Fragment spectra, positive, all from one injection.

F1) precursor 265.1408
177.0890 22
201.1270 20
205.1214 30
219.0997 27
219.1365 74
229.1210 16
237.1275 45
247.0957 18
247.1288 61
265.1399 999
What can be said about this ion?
Ion formula probably C13H22NaO4+. This spectrum alone may not be enough to confirm it. tR 296 s.

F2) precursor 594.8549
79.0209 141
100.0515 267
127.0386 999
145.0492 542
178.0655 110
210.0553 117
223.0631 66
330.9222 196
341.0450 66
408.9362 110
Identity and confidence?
Small ions: 145.0492 C6H9O4+, 127.0386 C6H7O3+. tR 326 s.

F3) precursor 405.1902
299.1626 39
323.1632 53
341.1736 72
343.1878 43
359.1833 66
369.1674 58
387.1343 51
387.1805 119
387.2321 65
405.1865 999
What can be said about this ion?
Losses from the precursor: 2 H2O to 369.1674, CH2O2 to 359.1833, CH2O2 + H2O to 341.1736. tR 339 s.

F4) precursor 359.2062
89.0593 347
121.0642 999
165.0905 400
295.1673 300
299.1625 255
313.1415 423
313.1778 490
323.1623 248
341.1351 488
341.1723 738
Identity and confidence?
Ion formula probably C18H31O7+. tR 353 s.

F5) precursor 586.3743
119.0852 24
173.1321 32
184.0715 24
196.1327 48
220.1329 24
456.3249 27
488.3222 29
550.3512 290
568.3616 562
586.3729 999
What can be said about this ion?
Ion formula probably C34H52NO7+. (p = 0.78). tR 349 s.
Assigned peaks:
  119.0852 C9H11+
  173.1321 C13H17+
  196.1327 C11H18NO2+
  220.1329 C13H18NO2+
  456.3249 C32H42NO+ (C2H10O6 lost)
  550.3512 C34H48NO5+ (2 H2O lost)
  568.3616 C34H50NO6+ (H2O lost)
  586.3729 C34H52NO7+ precursor

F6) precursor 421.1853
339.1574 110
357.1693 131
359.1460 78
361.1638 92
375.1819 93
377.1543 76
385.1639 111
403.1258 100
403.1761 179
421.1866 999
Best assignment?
Losses from the precursor: C2H4O2 to 361.1638. tR 295 s.

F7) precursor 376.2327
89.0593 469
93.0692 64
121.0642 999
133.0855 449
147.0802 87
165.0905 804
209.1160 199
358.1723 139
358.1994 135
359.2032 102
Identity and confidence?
Likely OCCOCCOCCOCCOCCOCCOc1ccccc1 (C18H30O7, [M+NH4]+). (p = 0.76). tR 351 s.
Assigned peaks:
  89.0593 C4H9O2+ from *CCOCCO
  93.0692 C7H9+
  121.0642 C8H9O+ from *CCOc1ccccc1
  133.0855 C6H13O3+ from *CCOCCOCCO
  147.0802 C10H11O+
  165.0905 C10H13O2+ from *CCOCCOc1ccccc1
Structure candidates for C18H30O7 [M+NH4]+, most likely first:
  76% OCCOCCOCCOCCOCCOCCOc1ccccc1
  24% none of these

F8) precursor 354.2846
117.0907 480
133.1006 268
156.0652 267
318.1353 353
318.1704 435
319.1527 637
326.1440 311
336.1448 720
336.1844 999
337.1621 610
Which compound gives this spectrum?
The ion is C17H40NO6+. A better scan would help confirm this. tR 302 s.

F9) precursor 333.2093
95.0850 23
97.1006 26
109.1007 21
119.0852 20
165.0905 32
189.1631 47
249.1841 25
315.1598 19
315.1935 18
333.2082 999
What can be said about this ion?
Tentative formulas, best first: C17H33O4S+ (82% of fragment height). The first would be C17H32O4S as [M+H]+. Assuming C17H33O4S+: assigned ions: 249.1841 C16H25O2+, 189.1631 C14H21+, 165.0905 C10H13O2+, 119.0852 C9H11+, 109.1007 C8H13+, 97.1006 C7H13+, 95.0850 C7H11+. tR 302 s.

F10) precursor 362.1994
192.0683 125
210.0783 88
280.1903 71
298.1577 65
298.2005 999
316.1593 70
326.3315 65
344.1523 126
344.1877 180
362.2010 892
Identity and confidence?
Losses from the precursor: H2O to 344.1877. Tentative formulas, best first: C17H32NO5S+ (54% of fragment height). The first would be C17H31NO5S as [M+H]+. Assuming C17H32NO5S+: peaks explained: 344.1877 C17H30NO4S+, 298.2005 C16H28NO4+, 280.1903 C16H26NO3+, 210.0783 C7H16NO4S+, 192.0683 C7H14NO3S+. tR 330 s.

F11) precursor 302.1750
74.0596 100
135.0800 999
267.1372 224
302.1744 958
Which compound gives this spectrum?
Tentatively 4-[2-[4-(3-amino-2-hydroxypropoxy)phenyl]propan-2-yl]phenol, CC(C)(c1ccc(O)cc1)c1ccc(OCC(O)CN)cc1 (C18H23NO3, [M+H]+). Class: Benzene and substituted derivatives. (p = 0.60). tR 299 s.
Assigned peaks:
  74.0596 C3H8NO+
  135.0800 C9H11O+ (C9H13NO2 lost)
  267.1372 C18H19O2+ (H2O + NH3 lost)
  302.1744 C18H24NO3+ precursor
Structure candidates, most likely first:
  60% 4-[2-[4-(3-amino-2-hydroxypropoxy)phenyl]propan-2-yl]phenol, CC(C)(c1ccc(O)cc1)c1ccc(OCC(O)CN)cc1 as [M+H]+
  3% 4-[2-[4-(oxiran-2-ylmethoxy)phenyl]propan-2-yl]phenol, CC(C)(c1ccc(O)cc1)c1ccc(OCC2CO2)cc1 as [M+NH4]+
  37% none of these

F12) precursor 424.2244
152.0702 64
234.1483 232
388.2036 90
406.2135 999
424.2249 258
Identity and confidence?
Ion C23H35ClNO4+, likely [M+H]+ of C23H34ClNO4; structure open. (p = 0.89). tR 315 s.
Assigned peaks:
  152.0702 C8H10NO2+
  234.1483 C14H20NO2+ (C9H15ClO2 lost)
  406.2135 C23H33ClNO3+ (H2O lost)
  424.2249 C23H35ClNO4+ precursor

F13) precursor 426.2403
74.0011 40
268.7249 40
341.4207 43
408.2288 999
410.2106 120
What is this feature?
Tentatively CC(=CCC1CCCC2(CCCC2C(C)C=CC(O)C=C(Cl)CCO)N1)C(=O)O (C23H36ClNO4, [M+H]+). (p = 0.66). tR 323 s.
Assigned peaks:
  408.2288 C23H35ClNO3+ (H2O lost)
Structure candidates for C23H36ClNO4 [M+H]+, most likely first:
  66% CC(=CCC1CCCC2(CCCC2C(C)C=CC(O)C=C(Cl)CCO)N1)C(=O)O
  34% none of these

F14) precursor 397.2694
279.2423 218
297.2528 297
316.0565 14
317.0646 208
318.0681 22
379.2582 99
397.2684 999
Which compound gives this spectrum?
Ion formula probably C21H37N2O5+. (p = 0.57). tR 314 s.
Assigned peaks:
  279.2423 C17H31N2O+ (C4H6O4 lost)
  297.2528 C17H33N2O2+ (C4H4O3 lost)
  379.2582 C21H35N2O4+ (H2O lost)
  397.2684 C21H37N2O5+ precursor

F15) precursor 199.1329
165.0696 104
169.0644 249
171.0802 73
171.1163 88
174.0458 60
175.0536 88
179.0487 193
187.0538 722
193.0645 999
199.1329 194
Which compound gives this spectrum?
The ion is C11H19O3+. Another ion of the same compound would help confirm this. tR 316 s.

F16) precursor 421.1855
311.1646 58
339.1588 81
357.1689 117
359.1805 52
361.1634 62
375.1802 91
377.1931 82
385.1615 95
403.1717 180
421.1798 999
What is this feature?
Losses from the precursor: CO2 to 377.1931, C2H4O2 to 361.1634, CH2O2 + H2O to 357.1689. tR 336 s.

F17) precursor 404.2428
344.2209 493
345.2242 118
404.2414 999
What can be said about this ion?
Ion formula probably C23H34NO5+. (p = 0.68). tR 308 s.
Assigned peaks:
  344.2209 C21H30NO3+ (C2H4O2 lost)
  404.2414 C23H34NO5+ precursor

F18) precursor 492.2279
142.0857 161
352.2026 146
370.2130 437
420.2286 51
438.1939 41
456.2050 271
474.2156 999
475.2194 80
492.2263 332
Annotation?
Losses from the precursor: H2O to 474.2156, 2 H2O to 456.2050. Small ions: 142.0857 C7H12NO2+. tR 333 s.

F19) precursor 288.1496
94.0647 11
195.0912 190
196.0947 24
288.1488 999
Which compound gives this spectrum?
Tentatively Triphenylguanidine, c1ccc(N=C(Nc2ccccc2)Nc2ccccc2)cc1 (C19H17N3, [M+H]+). Class: Benzene and substituted derivatives. (p = 0.65). tR 325 s.
Assigned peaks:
  94.0647 C6H8N+ (C13H10N2 lost)
  195.0912 C13H11N2+ (C6H7N lost)
  288.1488 C19H18N3+ precursor
Structure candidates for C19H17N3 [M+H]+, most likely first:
  65% Triphenylguanidine, c1ccc(N=C(Nc2ccccc2)Nc2ccccc2)cc1
  35% none of these

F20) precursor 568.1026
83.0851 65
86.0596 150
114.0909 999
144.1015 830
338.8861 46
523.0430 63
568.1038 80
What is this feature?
Small ions: 144.1015 C7H14NO2+, 114.0909 C6H12NO+, 86.0596 C4H8NO+, 83.0851 C6H11+. Tentative formulas, best first: C15H27N3O18P+ (85% of fragment height). tR 329 s.

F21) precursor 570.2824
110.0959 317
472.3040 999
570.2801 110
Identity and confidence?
Losses from the precursor: H3PO4 to 472.3040. Small ions: 110.0959 C7H12N+. Tentative formulas, best first: C30H45KNO7+ (93% of fragment height). tR 320 s.

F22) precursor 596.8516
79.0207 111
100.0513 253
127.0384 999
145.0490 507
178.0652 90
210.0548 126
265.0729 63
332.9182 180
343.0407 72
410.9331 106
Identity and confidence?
Small ions: 145.0490 C6H9O4+, 127.0384 C6H7O3+. tR 327 s.

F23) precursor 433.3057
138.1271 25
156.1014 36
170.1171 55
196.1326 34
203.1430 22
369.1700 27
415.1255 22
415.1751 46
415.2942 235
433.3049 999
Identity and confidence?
Ion formula probably C25H41N2O4+. A better scan would help confirm this. (p = 0.81). tR 298 s.
Assigned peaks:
  138.1271 C9H16N+
  156.1014 C8H14NO2+
  170.1171 C9H16NO2+
  196.1326 C11H18NO2+
  203.1430 C14H19O+
  415.2942 C25H39N2O3+ (H2O lost)
  433.3049 C25H41N2O4+ precursor

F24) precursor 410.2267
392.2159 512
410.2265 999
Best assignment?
Tentative formulas, best first: C16H38NNaO7P+ (76% of fragment height). tR 324 s.

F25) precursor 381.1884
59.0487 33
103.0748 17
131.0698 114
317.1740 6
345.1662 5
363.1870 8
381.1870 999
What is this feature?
Ion C18H30NaO7+, likely [M+Na]+ of C18H30O7; structure open. A better scan would help confirm this. (p = 0.88). tR 352 s.
Assigned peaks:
  59.0487 C3H7O+
  103.0748 C5H11O2+
  131.0698 C6H11O3+
  381.1870 C18H30NaO7+ precursor

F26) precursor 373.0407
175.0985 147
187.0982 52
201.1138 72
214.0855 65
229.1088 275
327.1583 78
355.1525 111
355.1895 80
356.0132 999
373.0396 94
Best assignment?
Losses from the precursor: NH3 to 356.0132. Tentative formulas, best first: C18H14ClN2O3S+ (36% of fragment height). tR 332 s.

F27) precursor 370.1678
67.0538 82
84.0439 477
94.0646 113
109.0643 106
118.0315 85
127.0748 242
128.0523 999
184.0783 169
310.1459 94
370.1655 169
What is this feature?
Ion C18H28NO5S+, likely [M+H]+ of C18H27NO5S; structure open. (p = 0.84). tR 318 s.
Assigned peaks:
  67.0538 C5H7+
  84.0439 C4H6NO+
  94.0646 C6H8N+
  109.0643 C7H9O+
  118.0315 C4H8NOS+
  127.0748 C7H11O2+
  128.0523 C6H10NS+
  184.0783 C9H14NOS+ (C9H14O4 lost)
  310.1459 C16H24NO3S+ (C2H4O2 lost)
  370.1655 C18H28NO5S+ precursor

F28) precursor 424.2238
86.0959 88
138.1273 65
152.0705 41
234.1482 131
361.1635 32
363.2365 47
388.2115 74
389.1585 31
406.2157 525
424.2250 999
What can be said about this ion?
Ion formula probably C23H35ClNO4+. A better scan would help confirm this. tR 293 s.

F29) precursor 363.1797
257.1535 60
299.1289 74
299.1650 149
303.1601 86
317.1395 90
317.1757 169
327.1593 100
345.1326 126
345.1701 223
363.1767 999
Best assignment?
The ion is C20H27O6+. A better scan would help confirm this. tR 319 s.

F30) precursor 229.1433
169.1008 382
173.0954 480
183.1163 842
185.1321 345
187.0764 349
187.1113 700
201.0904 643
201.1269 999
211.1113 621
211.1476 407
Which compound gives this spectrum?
The ion is C12H21O4+. A better scan would help confirm this. tR 360 s.

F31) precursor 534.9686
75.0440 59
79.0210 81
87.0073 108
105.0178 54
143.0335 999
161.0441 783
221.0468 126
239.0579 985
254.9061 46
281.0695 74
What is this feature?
Small ions: 161.0441 C6H9O5+, 143.0335 C6H7O4+, 105.0178 C3H5O4+, 87.0073 C3H3O3+, 75.0440 C3H7O2+. tR 340 s.

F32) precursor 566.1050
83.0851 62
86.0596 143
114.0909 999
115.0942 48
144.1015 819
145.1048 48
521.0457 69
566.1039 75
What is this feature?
Small ions: 144.1015 C7H14NO2+, 114.0909 C6H12NO+, 86.0596 C4H8NO+, 83.0851 C6H11+. tR 328 s.

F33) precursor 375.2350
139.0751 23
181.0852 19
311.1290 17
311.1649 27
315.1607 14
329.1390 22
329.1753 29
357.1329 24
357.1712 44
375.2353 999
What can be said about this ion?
Reads as calcium adduct ion (CaC17H39N2O2S+). (p = 0.60). tR 314 s.

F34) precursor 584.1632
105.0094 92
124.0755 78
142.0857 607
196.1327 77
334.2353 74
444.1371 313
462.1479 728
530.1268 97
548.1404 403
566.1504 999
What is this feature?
Losses from the precursor: H2O to 566.1504, 2 H2O to 548.1404. Small ions: 142.0857 C7H12NO2+, 124.0755 C7H10NO+. tR 354 s.

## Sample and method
Source given for the study: environmental samples
Mass spectrometer: LTQ Orbitrap Elite
Study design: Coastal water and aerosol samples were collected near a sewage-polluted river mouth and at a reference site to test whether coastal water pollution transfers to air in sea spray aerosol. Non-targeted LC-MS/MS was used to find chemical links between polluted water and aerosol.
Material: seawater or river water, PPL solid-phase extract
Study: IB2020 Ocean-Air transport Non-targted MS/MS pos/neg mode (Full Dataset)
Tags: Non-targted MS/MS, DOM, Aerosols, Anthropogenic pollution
